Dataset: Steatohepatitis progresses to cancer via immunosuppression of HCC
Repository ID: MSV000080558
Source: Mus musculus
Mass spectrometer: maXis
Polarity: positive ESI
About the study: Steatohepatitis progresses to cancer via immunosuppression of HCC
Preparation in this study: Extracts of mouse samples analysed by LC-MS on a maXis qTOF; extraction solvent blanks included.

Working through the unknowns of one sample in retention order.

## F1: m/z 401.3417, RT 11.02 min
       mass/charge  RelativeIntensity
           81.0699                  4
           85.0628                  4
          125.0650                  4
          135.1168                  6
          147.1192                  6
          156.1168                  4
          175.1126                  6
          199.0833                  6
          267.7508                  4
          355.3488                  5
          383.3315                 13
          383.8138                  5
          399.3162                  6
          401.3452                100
Best ion formula, uncertain: C27H45O2+.

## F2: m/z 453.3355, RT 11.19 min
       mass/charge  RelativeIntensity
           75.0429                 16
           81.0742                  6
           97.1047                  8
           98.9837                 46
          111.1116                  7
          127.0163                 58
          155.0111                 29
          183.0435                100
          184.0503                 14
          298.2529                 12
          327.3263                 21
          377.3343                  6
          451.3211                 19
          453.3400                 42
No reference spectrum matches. Formula candidates: C23H50O6P+ (75% of fragment height). Small ions: 75.0429 C3H7O2+.

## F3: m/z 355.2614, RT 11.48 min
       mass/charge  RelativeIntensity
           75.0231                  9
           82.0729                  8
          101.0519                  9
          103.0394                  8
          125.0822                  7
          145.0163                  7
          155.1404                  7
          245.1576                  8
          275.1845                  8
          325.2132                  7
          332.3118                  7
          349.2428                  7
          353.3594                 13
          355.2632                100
Best ion formula, uncertain: C22H36NaO2+. A better scan would help confirm this.
